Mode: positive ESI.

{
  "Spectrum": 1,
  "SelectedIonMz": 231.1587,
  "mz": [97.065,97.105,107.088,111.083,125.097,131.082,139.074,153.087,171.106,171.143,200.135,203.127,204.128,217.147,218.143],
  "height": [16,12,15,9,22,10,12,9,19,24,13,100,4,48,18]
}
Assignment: Losses from the precursor: C2H4 to 203.127. Tentative composition C12H23O4+. This scan alone may not settle the call. RT = 5.3 min

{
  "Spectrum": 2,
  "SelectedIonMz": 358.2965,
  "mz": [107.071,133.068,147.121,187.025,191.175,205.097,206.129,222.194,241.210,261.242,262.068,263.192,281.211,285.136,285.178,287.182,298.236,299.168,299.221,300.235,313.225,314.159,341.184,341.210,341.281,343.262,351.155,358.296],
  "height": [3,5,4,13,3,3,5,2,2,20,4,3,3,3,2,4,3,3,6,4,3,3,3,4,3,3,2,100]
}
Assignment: Tentative composition C20H40NO4+. This scan alone may not settle the call. RT = 5.3 min

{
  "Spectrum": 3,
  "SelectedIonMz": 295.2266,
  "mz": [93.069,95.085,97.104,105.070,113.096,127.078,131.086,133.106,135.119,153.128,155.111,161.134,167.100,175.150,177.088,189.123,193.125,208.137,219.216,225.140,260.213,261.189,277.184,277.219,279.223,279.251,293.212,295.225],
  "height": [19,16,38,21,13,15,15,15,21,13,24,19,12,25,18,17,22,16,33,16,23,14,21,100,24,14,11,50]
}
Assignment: Fragments: 153.128 C10H17O+, 131.086 C10H11+, 113.096 C7H13O+, 105.070 C8H9+, 95.085 C7H11+, 93.069 C7H9+. The ion is C18H31O3+. Some main peaks are unassigned, so the spectrum may be mixed. RT = 5.3 min

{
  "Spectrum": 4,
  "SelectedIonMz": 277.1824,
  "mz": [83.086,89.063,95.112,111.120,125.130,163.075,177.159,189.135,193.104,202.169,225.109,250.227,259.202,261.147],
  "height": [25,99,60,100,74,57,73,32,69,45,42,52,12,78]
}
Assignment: Tentative composition C14H29O3S+. This scan alone may not settle the call. Some main peaks are unassigned, so the spectrum may be mixed. RT = 5.4 min

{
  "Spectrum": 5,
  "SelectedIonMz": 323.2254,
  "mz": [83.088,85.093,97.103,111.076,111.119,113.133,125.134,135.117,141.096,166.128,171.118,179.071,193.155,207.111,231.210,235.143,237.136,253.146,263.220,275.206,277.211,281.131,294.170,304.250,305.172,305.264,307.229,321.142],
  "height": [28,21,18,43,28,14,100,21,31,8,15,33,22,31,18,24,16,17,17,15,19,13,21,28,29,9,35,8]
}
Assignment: By mass alone: 135.117 C10H15+, 113.133 C8H17+. RT = 5.4 min

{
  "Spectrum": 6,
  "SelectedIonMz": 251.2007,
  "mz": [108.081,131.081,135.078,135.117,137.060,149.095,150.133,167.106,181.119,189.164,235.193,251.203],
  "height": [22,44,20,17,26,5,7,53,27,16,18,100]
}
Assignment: By mass alone: 135.117 C10H15+. RT = 5.4 min

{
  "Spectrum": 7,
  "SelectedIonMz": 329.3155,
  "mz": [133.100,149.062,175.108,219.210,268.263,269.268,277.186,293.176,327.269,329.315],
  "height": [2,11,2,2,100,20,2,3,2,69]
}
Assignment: Likely formula C19H40N2O2 ([M+H]+, ion C19H41N2O2+). This scan alone may not settle the call. Confidence 0.90. RT = 5.4 min.
Possible structures for C19H40N2O2 [M+H]+ (probability): N,N-dimethyl-3-(tetradecanoylamino)propan-1-amine oxide, CCCCCCCCCCCCCC(=O)NCCC[N+](C)(C)[O-], p=0.42; other, p=0.58

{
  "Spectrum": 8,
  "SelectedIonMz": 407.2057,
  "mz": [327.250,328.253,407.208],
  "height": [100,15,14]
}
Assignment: Losses from the precursor: SO3 to 327.250. Likely formula C17H36O7S ([M+Na]+, ion C17H36NaO7S+). This scan alone may not settle the call. Confidence 0.87. RT = 5.5 min.
Possible structures for C17H36O7S [M+Na]+ (probability): 2-[2-(2-undecoxyethoxy)ethoxy]ethyl hydrogen sulfate, CCCCCCCCCCCOCCOCCOCCOS(=O)(=O)O, p=0.38; other, p=0.62

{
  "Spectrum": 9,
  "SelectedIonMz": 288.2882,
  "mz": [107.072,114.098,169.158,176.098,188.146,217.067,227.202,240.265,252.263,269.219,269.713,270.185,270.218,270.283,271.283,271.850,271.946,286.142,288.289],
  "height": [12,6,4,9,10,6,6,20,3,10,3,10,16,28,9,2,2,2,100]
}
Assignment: The ion is C17H38NO2+. This scan alone may not settle the call. RT = 5.5 min

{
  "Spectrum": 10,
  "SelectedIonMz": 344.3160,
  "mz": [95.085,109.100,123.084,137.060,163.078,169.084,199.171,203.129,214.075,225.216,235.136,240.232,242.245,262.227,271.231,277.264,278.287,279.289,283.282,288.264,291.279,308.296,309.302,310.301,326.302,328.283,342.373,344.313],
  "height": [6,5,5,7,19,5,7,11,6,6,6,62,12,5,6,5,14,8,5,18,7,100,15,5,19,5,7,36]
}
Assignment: Losses from the precursor: 2 H2O to 308.296. Main product ions: 326.302 C20H40NO2+, 308.296 C20H38NO+, 240.232 C15H30NO+. Likely formula C20H41NO3 ([M+H]+, ion C20H42NO3+). Confidence 0.79. RT = 5.5 min.
Possible structures for C20H41NO3 [M+H]+ (probability): 12-hydroxy-N-(2-hydroxyethyl)octadecanamide, CCCCCCC(O)CCCCCCCCCCC(=O)NCCO, p=0.10; other, p=0.90

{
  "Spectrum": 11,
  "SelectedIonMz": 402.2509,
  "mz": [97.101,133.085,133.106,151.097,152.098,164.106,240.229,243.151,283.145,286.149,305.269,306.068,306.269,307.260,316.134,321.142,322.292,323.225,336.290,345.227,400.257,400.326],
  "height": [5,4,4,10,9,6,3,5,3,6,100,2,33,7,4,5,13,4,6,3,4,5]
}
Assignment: Losses from the precursor: SO3 to 322.292. Assigned ions: 305.269 C17H37O4+, 151.097 C6H15O4+. Likely formula C17H36O7S ([M+NH4]+, ion C17H40NO7S+). Class: Organic sulfuric acids and derivatives. Confidence 0.82. RT = 5.5 min.
Possible structures for C17H36O7S [M+NH4]+ (probability): 2-[2-(2-undecoxyethoxy)ethoxy]ethyl hydrogen sulfate, CCCCCCCCCCCOCCOCCOCCOS(=O)(=O)O, p=0.47; other, p=0.53

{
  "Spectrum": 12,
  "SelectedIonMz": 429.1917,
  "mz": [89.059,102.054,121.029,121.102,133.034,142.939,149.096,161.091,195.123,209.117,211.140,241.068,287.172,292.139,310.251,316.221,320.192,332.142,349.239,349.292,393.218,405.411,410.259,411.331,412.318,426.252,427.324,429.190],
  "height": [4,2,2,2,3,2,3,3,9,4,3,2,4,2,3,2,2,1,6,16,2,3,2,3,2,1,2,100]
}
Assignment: By mass alone: 161.091 C6H13N2O3+, 102.054 C4H8NO2+, 89.059 C4H9O2+. Possible markers: 89.059 (polyethylene glycol unit). RT = 5.5 min

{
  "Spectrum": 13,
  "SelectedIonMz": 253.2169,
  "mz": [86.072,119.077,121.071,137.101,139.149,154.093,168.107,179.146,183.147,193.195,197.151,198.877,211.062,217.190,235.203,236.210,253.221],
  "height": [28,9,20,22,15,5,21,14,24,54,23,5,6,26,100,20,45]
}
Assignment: Losses from the precursor: C2H4O2 to 193.195. Peaks explained: 193.195 C14H25+, 139.149 C10H19+. Likely formula C16H28O2 ([M+H]+, ion C16H29O2+). RT = 5.5 min

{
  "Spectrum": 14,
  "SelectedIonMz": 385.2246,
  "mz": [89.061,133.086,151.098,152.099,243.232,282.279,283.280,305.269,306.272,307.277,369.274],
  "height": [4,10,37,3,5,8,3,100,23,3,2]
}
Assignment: Losses from the precursor: SO3 to 305.269. Tentatively 2-[2-(2-undecoxyethoxy)ethoxy]ethyl hydrogen sulfate, CCCCCCCCCCCOCCOCCOCCOS(=O)(=O)O or a related isomer (C17H36O7S, [M+H]+). This scan alone may not settle the call. Confidence 0.62. RT = 5.5 min.
Possible structures for C17H36O7S [M+H]+ (probability): 2-[2-(2-undecoxyethoxy)ethoxy]ethyl hydrogen sulfate, CCCCCCCCCCCOCCOCCOCCOS(=O)(=O)O, p=0.62; other, p=0.38

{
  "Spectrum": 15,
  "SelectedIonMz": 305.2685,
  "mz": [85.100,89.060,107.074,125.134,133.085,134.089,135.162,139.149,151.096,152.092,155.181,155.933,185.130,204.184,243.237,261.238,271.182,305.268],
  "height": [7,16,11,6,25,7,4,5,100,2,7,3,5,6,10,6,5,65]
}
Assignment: Likely formula C17H36O4 ([M+H]+, ion C17H37O4+). This scan alone may not settle the call. Confidence 0.89. RT = 5.5 min.
Possible structures for C17H36O4 [M+H]+ (probability): 2-[2-(2-undecoxyethoxy)ethoxy]ethanol, CCCCCCCCCCCOCCOCCOCCO, p=0.30; 2-[2-[2-(3-methyldecoxy)ethoxy]ethoxy]ethanol, CCCCCCCC(C)CCOCCOCCOCCO, p=0.04; 2-[2-[2-(2-methyldecoxy)ethoxy]ethoxy]ethanol, CCCCCCCCC(C)COCCOCCOCCO, p=0.03; other, p=0.63

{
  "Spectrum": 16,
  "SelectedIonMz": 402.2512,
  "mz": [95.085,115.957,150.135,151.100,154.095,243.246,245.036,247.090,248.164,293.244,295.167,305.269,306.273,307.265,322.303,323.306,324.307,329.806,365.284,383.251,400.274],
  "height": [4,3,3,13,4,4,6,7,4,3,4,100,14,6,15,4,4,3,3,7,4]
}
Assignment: Likely formula C17H36O7S ([M+NH4]+, ion C17H40NO7S+). This scan alone may not settle the call. Confidence 0.80. RT = 5.5 min.
Possible structures for C17H36O7S [M+NH4]+ (probability): 2-[2-(2-undecoxyethoxy)ethoxy]ethyl hydrogen sulfate, CCCCCCCCCCCOCCOCCOCCOS(=O)(=O)O, p=0.34; other, p=0.66

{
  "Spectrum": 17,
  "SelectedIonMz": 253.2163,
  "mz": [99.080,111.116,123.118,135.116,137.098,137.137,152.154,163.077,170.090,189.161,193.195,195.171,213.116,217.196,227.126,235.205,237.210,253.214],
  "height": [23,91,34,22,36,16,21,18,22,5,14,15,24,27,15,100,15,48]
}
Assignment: Losses from the precursor: H2O to 235.205, 2 H2O to 217.196, C2H4O2 to 193.195. Assigned ions: 235.205 C16H27O+, 123.118 C9H15+, 111.116 C8H15+. Likely formula C16H28O2 ([M+H]+, ion C16H29O2+). Confidence 0.88. RT = 5.5 min

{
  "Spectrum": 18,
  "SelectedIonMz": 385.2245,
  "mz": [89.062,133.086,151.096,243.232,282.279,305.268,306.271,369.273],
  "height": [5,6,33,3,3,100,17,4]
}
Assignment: Losses from the precursor: SO3 to 305.268. Tentatively 2-[2-(2-undecoxyethoxy)ethoxy]ethyl hydrogen sulfate, CCCCCCCCCCCOCCOCCOCCOS(=O)(=O)O or a related isomer (C17H36O7S, [M+H]+). Confidence 0.62. RT = 5.5 min.
Possible structures for C17H36O7S [M+H]+ (probability): 2-[2-(2-undecoxyethoxy)ethoxy]ethyl hydrogen sulfate, CCCCCCCCCCCOCCOCCOCCOS(=O)(=O)O, p=0.62; other, p=0.38

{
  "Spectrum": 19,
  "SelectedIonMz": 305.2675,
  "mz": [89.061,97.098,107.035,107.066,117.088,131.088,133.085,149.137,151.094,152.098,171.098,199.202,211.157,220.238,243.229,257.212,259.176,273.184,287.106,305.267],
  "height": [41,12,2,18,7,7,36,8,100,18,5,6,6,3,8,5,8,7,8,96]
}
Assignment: The ion is C17H37O4+. This scan alone may not settle the call. RT = 5.6 min

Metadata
Organism: Homo sapiens
Mass spectrometer: maXis
Preparation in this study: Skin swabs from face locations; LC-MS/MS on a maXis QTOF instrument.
Sample: treatment: Colgate facial cleanser; material: facial skin swab; time: day 1, 4 hours after first use
Title: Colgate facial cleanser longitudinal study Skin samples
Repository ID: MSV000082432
